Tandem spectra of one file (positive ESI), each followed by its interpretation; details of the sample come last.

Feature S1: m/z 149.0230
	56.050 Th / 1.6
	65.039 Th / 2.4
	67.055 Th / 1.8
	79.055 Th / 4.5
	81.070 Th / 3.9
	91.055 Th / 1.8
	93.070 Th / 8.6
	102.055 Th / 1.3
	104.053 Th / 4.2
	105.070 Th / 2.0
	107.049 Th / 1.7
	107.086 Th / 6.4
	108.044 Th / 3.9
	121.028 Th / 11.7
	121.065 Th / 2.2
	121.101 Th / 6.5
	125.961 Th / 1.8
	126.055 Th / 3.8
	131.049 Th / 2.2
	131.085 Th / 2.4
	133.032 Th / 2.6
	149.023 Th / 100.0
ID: Composition C8H5O3+; not identified further. Possibly formed in the source. Elutes at 8.3 min.

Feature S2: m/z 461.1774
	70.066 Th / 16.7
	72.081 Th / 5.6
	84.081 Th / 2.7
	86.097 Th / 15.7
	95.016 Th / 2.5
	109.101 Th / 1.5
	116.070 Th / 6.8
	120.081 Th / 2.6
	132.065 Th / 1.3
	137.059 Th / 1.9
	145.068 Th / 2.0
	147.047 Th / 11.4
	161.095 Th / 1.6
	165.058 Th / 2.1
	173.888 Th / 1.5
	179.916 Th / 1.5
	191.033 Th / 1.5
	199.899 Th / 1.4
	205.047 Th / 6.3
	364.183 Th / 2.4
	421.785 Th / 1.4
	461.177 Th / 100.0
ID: By mass alone: 132.065 C5H10NO3+, 120.081 C8H10N+, 116.070 C5H10NO2+, 109.101 C8H13+, 86.097 C5H12N+, 84.081 C5H10N+. Possible markers: 120.081 (phenylalanine immonium), 86.097 (leucine or isoleucine immonium), 84.081 (lysine or pipecolate immonium). No confident formula. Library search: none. Elutes at 8.2 min.

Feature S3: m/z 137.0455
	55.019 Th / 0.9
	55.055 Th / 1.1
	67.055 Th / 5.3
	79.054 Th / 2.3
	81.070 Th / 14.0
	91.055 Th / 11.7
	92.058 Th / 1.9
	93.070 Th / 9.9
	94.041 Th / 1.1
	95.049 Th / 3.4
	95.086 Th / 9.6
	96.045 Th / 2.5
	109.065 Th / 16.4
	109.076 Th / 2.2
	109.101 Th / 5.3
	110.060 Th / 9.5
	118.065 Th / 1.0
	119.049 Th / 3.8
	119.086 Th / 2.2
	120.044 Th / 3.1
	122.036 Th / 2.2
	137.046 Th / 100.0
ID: Composition C5H5N4O+; not identified further. Elutes at 8.4 min.

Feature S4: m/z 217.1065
	69.070 Th / 5.3 C5H9+
	70.066 Th / 4.3
	83.049 Th / 6.2 C5H7O+
	89.060 Th / 18.8 C4H9O2+
	101.060 Th / 14.0 C5H9O2+
	111.044 Th / 44.9 C6H7O2+
	129.054 Th / 25.0 C6H9O3+ (C4H8O2 lost)
	142.996 Th / 6.2
	153.091 Th / 8.5 C9H13O2+ (CH2O2 + H2O lost)
	155.070 Th / 80.1 C8H11O3+ (C2H6O2 lost)
	157.100 Th / 5.3
	166.029 Th / 10.9
	171.117 Th / 4.9
	173.081 Th / 100.0 C8H13O4+ (C2H4O lost)
	176.012 Th / 5.6
	176.972 Th / 11.1
	194.023 Th / 5.5
	194.983 Th / 9.6
	198.131 Th / 5.7
	199.096 Th / 8.4 C10H15O4+ (H2O lost)
	217.106 Th / 72.4 C10H17O5+ (precursor)
ID: [M+H]+ of C10H16O5; a weak lead is Lactone G (AA-DEG), O=C1CCCCC(=O)OCCOCCO1 or something close to it. Estimated probability 0.59. Elutes at 8.4 min.
Candidates for C10H16O5 [M+H]+, with the chance of each: Lactone G (AA-DEG), O=C1CCCCC(=O)OCCOCCO1, p=0.30 | other, p=0.70

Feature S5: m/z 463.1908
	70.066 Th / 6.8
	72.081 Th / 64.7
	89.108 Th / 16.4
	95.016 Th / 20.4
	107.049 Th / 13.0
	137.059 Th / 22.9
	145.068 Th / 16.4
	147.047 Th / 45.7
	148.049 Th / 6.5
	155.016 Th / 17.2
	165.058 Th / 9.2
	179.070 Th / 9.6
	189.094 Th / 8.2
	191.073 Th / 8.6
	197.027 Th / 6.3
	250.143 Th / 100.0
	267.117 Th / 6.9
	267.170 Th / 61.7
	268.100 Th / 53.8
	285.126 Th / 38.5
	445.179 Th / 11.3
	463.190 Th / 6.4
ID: By mass alone: 107.049 C7H7O+, 89.108 C4H13N2+. No confident formula. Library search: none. Elutes at 8.3 min.

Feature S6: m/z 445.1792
	70.066 Th / 9.5 C4H8N+
	72.081 Th / 10.4 C4H10N+
	86.097 Th / 6.5 C5H12N+
	98.060 Th / 11.3 C5H8NO+
	115.087 Th / 33.6 C5H11N2O+
	137.060 Th / 39.5 C8H9O2+
	145.028 Th / 4.0 C9H5O2+
	177.054 Th / 90.4 C10H9O3+
	178.058 Th / 11.7
	267.170 Th / 4.2 C14H23N2O3+
	268.172 Th / 5.9 C15H26NOS+
	293.170 Th / 7.7
	335.194 Th / 14.8 C16H28N2NaO4+
	357.163 Th / 4.4 C15H30N2NaO2S2+ (C3H4O3 lost)
	381.181 Th / 100.0 C17H30N2NaO4S+ (CH4OS lost)
	445.181 Th / 35.6 C18H34N2NaO5S2+ (precursor)
ID: Ion C18H34N2NaO5S2+, likely [M+Na]+ of C18H34N2O5S2; structure open. Class: Carboxylic acids and derivatives. Another ion of the same compound would help confirm this. Estimated probability 0.75. Elutes at 8.3 min.

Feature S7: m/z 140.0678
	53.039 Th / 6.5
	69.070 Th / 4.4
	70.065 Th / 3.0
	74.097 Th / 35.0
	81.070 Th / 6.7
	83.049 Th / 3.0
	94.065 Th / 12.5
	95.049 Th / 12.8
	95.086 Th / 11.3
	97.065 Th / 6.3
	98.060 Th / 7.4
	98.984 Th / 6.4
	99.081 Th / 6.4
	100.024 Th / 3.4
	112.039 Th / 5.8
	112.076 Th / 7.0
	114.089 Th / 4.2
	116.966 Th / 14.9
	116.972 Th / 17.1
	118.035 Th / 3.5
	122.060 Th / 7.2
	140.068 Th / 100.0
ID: Tentative composition C5H11NNaO2+. The call may need more than this one scan. Elutes at 8.4 min.

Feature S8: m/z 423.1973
	70.066 Th / 11.5 C4H8N+
	84.081 Th / 65.3 C5H10N+
	86.097 Th / 12.1 C5H12N+
	95.086 Th / 11.7 C7H11+
	123.080 Th / 66.0 C8H11O+
	129.102 Th / 17.2 C6H13N2O+
	167.070 Th / 9.9 C9H11O3+
	171.083 Th / 16.1 C9H15OS+
	172.097 Th / 9.8 C8H14NO3+
	187.079 Th / 56.0 C9H15O2S+
	189.123 Th / 36.1 C8H17N2O3+
	206.154 Th / 18.6 C13H20NO+
	235.082 Th / 100.0 C10H19O2S2+
	254.157 Th / 82.8 C14H24NOS+
	269.189 Th / 11.5
	311.196 Th / 7.9 C16H27N2O4+
	317.187 Th / 10.2
	318.155 Th / 53.6 C15H28NO2S2+
	359.198 Th / 35.5
	369.205 Th / 8.3
	381.186 Th / 13.1
	423.197 Th / 19.8 C18H35N2O5S2+ (precursor)
ID: Ion C18H35N2O5S2+, likely [M+H]+ of C18H34N2O5S2; structure open. Class: Carboxylic acids and derivatives. Estimated probability 0.79. Elutes at 8.3 min.

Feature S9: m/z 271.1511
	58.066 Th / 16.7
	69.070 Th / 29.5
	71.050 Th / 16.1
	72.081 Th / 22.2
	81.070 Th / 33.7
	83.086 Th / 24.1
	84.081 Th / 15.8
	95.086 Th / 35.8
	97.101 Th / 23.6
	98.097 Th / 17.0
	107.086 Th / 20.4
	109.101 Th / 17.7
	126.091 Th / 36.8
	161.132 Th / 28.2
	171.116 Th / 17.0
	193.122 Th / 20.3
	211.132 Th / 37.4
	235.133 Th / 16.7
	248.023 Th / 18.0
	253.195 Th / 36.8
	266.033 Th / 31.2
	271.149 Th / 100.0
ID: By mass alone: 171.116 C13H15+, 126.091 C7H12NO+, 109.101 C8H13+, 107.086 C8H11+, 97.101 C7H13+, 95.086 C7H11+, 83.086 C6H11+. No confident formula. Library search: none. Elutes at 8.4 min.

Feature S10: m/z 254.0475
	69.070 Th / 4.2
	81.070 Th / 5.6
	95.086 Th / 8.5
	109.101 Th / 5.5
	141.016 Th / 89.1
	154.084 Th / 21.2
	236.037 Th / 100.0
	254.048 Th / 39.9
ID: Losses from the precursor: H2O to 236.037. By mass alone: 95.086 C7H11+, 81.070 C6H9+. No confident formula. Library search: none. Elutes at 8.2 min.

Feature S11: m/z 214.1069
	53.039 Th / 11.7 C4H5+
	57.071 Th / 9.4 C4H9+
	69.070 Th / 31.7 C5H9+
	86.097 Th / 66.9 C5H12N+
	95.049 Th / 15.8 C6H7O+
	97.065 Th / 5.5 C6H9O+
	100.040 Th / 95.2 C4H6NO2+
	101.024 Th / 12.6 C4H5O3+
	105.045 Th / 6.4
	141.000 Th / 100.0
	158.027 Th / 58.9
	168.102 Th / 41.9 C9H14NO2+ (CH2O2 lost)
	186.112 Th / 4.5 C9H16NO3+ (CO lost)
	214.107 Th / 6.3 C10H16NO4+ (precursor)
ID: Composition C10H16NO4+; not identified further. Class: Carboxylic acids and derivatives. Estimated probability 1.00. Elutes at 8.4 min.

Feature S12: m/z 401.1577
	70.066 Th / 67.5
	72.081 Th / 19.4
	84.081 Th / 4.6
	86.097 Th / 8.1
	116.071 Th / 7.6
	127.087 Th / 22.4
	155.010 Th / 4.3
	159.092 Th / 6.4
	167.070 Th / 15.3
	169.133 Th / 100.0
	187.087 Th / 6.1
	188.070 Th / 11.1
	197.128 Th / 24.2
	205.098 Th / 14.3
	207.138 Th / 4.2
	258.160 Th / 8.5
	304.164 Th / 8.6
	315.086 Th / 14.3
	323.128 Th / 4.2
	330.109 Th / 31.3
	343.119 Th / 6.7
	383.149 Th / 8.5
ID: By mass alone: 169.133 C9H17N2O+, 159.092 C10H11N2+, 127.087 C6H11N2O+, 116.071 C5H10NO2+, 86.097 C5H12N+. No confident formula. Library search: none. Elutes at 8.4 min.

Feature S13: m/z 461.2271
	70.066 Th / 21.7 C4H8N+
	72.081 Th / 100.0 C4H10N+
	86.097 Th / 9.2 C5H12N+
	89.108 Th / 44.1 C4H13N2+
	107.049 Th / 18.7 C7H7O+
	116.071 Th / 8.8 C5H10NO2+
	118.086 Th / 10.6 C5H12NO2+
	137.060 Th / 20.4 C8H9O2+
	217.118 Th / 7.7 C9H17N2O4+
	327.122 Th / 10.0 C19H19O5+
	444.199 Th / 10.2
ID: Tentative composition C24H33N2O7+. Another ion of the same compound would help confirm this. Estimated probability 0.89. Elutes at 8.4 min.

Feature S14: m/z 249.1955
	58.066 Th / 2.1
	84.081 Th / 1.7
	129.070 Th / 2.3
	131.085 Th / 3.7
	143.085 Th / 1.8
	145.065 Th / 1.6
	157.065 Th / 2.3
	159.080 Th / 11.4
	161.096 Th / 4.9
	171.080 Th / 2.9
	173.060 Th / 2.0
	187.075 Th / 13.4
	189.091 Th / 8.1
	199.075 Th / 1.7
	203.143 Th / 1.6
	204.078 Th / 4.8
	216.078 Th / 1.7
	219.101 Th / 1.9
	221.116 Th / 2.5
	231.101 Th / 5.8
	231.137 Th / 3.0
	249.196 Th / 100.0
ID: By mass alone: 131.085 C10H11+, 84.081 C5H10N+. No confident formula. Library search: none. Elutes at 8.2 min.

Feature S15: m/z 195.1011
	67.055 Th / 19.3 C5H7+
	81.070 Th / 41.3 C6H9+
	89.060 Th / 81.4
	93.070 Th / 45.3 C7H9+
	95.086 Th / 30.2 C7H11+
	97.065 Th / 21.5 C6H9O+ (C5H6O2 lost)
	107.086 Th / 31.3 C8H11+ (C3H4O3 lost)
	113.964 Th / 93.6
	117.070 Th / 19.8 C9H9+ (C2H6O3 lost)
	131.974 Th / 100.0
	133.086 Th / 21.2
	135.080 Th / 50.0 C9H11O+ (C2H4O2 lost)
	135.117 Th / 66.4
	138.066 Th / 25.0
	145.028 Th / 21.4
	149.096 Th / 35.8 C10H13O+ (CH2O2 lost)
	149.133 Th / 18.9
	163.039 Th / 35.8
	177.054 Th / 58.8
	177.091 Th / 31.5 C11H13O2+ (H2O lost)
	177.126 Th / 24.8
	195.102 Th / 48.2 C11H15O3+ (precursor)
ID: Composition C11H15O3+; not identified further. Estimated probability 0.99. Elutes at 8.4 min.

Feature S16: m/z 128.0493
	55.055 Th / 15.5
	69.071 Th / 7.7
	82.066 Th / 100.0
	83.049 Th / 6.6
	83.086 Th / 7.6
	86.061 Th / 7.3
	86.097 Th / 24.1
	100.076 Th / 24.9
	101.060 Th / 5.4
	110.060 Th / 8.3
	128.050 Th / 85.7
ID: No confident formula. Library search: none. Elutes at 8.4 min.

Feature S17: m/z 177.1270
	79.054 Th / 6.7 C6H7+ (C6H10O lost)
	91.054 Th / 11.9 C7H7+ (C5H10O lost)
	93.070 Th / 10.5 C7H9+ (C5H8O lost)
	95.086 Th / 6.3 C7H11+ (C5H6O lost)
	107.086 Th / 12.8 C8H11+ (C4H6O lost)
	117.034 Th / 8.4
	117.070 Th / 11.8 C9H9+ (C3H8O lost)
	121.101 Th / 9.6 C9H13+ (C3H4O lost)
	125.002 Th / 8.3
	128.951 Th / 14.1
	131.086 Th / 21.0 C10H11+ (C2H6O lost)
	133.101 Th / 55.5 C10H13+ (C2H4O lost)
	135.117 Th / 33.8 C10H15+ (C2H2O lost)
	145.028 Th / 71.2
	146.961 Th / 25.5
	149.023 Th / 17.2
	149.060 Th / 10.9
	149.132 Th / 13.1 C11H17+ (CO lost)
	153.956 Th / 14.2
	159.080 Th / 10.8
	159.117 Th / 25.0 C12H15+ (H2O lost)
	177.127 Th / 100.0 C12H17O+ (precursor)
ID: Tentative composition C12H17O+. The call may need more than this one scan. Estimated probability 0.80. Elutes at 8.3 min.

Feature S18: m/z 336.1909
	70.066 Th / 8.3 C4H8N+
	84.081 Th / 5.5 C5H10N+
	86.097 Th / 100.0 C5H12N+
	120.081 Th / 14.3 C8H10N+
	136.062 Th / 18.8
	143.118 Th / 5.5 C7H15N2O+
	166.086 Th / 24.9 C9H12NO2+
	167.089 Th / 4.1
	171.112 Th / 9.9 C8H15N2O2+
	177.102 Th / 5.7 C10H13N2O+
	178.123 Th / 8.6 C11H16NO+
	194.081 Th / 5.8 C10H12NO3+
	195.084 Th / 7.0
	223.107 Th / 16.8 C11H15N2O3+
	336.195 Th / 4.6 C17H26N3O4+ (precursor)
ID: [M+H]+ of C17H25N3O4; a weak lead is Ile-Gly-Phe, CCC(C)C(N)C(=O)NCC(=O)NC(Cc1ccccc1)C(=O)O or something close to it. Class: Polypeptides. Estimated probability 0.58. Elutes at 8.3 min.
Candidates for C17H25N3O4 [M+H]+, with the chance of each: Ile-Gly-Phe, CCC(C)C(N)C(=O)NCC(=O)NC(Cc1ccccc1)C(=O)O, p=0.58 | Leu-Gly-Phe, CC(C)CC(N)C(=O)NCC(=O)NC(Cc1ccccc1)C(=O)O, p=0.15 | other, p=0.27

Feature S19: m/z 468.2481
	70.066 Th / 20.9 C4H8N+
	72.081 Th / 37.2 C4H10N+
	86.097 Th / 10.7 C5H12N+
	116.071 Th / 4.3 C5H10NO2+
	145.028 Th / 8.1 C9H5O2+
	147.044 Th / 46.0 C9H7O2+
	156.077 Th / 9.9 C6H10N3O2+
	177.054 Th / 100.0 C10H9O3+
	204.102 Th / 56.6 C12H14NO2+
	221.128 Th / 8.5 C12H17N2O2+
	233.128 Th / 7.4 C13H17N2O2+
	234.112 Th / 49.2 C13H16NO3+
	251.138 Th / 8.2 C13H19N2O3+
	274.193 Th / 4.1
	275.174 Th / 20.3
	292.202 Th / 55.1 C16H26N3O2+
	304.202 Th / 7.5 C17H26N3O2+
	305.185 Th / 16.9 C17H25N2O3+
	322.211 Th / 50.7 C17H28N3O3+
	347.123 Th / 7.7
	451.220 Th / 4.0
	468.255 Th / 38.9
ID: [M+H]+ of C26H33N3O5; a weak lead is COc1cc(C=CC(=O)NCCCCNCCCNC(=O)C=Cc2ccc(O)cc2)ccc1O or something close to it. Estimated probability 0.52. Elutes at 8.4 min.
Candidates for C26H33N3O5 [M+H]+, with the chance of each: COc1cc(C=CC(=O)NCCCCNCCCNC(=O)C=Cc2ccc(O)cc2)ccc1O, p=0.04 | COc1cc(C=CC(=O)NCCCN(CCCCN)C(=O)C=Cc2ccc(O)cc2)ccc1O, p=0.04 | COc1cc(C=CC(=O)NCCCNCCCCNC(=O)C=Cc2ccc(O)cc2)ccc1O, p=0.03 | COc1cc(C=CC(=O)N(CCCCN)CCCNC(=O)C=Cc2ccc(O)cc2)ccc1O, p=0.03 | other, p=0.86

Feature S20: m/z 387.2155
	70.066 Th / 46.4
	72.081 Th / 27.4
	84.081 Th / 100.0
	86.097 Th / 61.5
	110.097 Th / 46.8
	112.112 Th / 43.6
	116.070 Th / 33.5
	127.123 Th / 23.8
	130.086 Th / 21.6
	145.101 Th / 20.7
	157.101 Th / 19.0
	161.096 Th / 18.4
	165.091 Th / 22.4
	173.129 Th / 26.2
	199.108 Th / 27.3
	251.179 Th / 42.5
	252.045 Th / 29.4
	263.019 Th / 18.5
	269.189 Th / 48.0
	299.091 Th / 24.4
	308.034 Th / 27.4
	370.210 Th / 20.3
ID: By mass alone: 165.091 C10H13O2+, 161.096 C11H13O+, 157.101 C12H13+, 145.101 C11H13+, 130.086 C6H12NO2+, 127.123 C7H15N2+, 116.070 C5H10NO2+, 112.112 C7H14N+, 110.097 C7H12N+, 86.097 C5H12N+, 84.081 C5H10N+, 72.081 C4H10N+. Possible markers: 86.097 (leucine or isoleucine immonium), 84.081 (lysine or pipecolate immonium). No confident formula. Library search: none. Elutes at 8.4 min.

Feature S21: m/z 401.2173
	70.066 Th / 70.3 C4H8N+
	72.081 Th / 18.3 C4H10N+
	84.081 Th / 4.3 C5H10N+
	86.097 Th / 6.6 C5H12N+
	116.071 Th / 8.0 C5H10NO2+
	127.087 Th / 16.8 C6H11N2O+
	159.092 Th / 6.4 C10H11N2+
	167.070 Th / 11.5 C9H11O3+
	169.133 Th / 100.0 C9H17N2O+
	187.087 Th / 5.4 C11H11N2O+
	188.070 Th / 11.4 C11H10NO2+
	197.128 Th / 25.0 C10H17N2O2+
	205.098 Th / 14.0 C11H13N2O2+
	258.160 Th / 5.2 C15H20N3O+
	304.165 Th / 8.8 C16H22N3O3+ (C5H7NO lost)
	315.086 Th / 7.5
	330.109 Th / 17.3
	383.148 Th / 4.5
	401.213 Th / 20.3
ID: [M+H]+ of C21H28N4O4; a weak lead is CC(C)C(NC(=O)C1CCCN1)C(=O)NC(Cc1c[nH]c2ccccc12)C(=O)O or something close to it. Estimated probability 0.59. Elutes at 8.4 min.
Candidates for C21H28N4O4 [M+H]+, with the chance of each: CC(C)C(NC(=O)C1CCCN1)C(=O)NC(Cc1c[nH]c2ccccc12)C(=O)O, p=0.59 | other, p=0.41

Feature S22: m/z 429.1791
	70.066 Th / 14.1 C4H8N+
	72.081 Th / 18.1 C4H10N+
	86.097 Th / 5.5 C5H12N+
	116.071 Th / 100.0 C5H10NO2+
	169.043 Th / 5.2 C7H9N2OS+
	197.038 Th / 51.7
	215.048 Th / 13.5
	268.111 Th / 25.2 C12H18N3O2S+
	296.106 Th / 8.6 C13H18N3O3S+
	340.227 Th / 7.5
	357.252 Th / 5.5
ID: Tentative composition C18H29N4O6S+. Estimated probability 0.66. Elutes at 8.3 min.

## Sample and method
Sample origin: Mus musculus
This injection: treatment: high-fat diet
Title: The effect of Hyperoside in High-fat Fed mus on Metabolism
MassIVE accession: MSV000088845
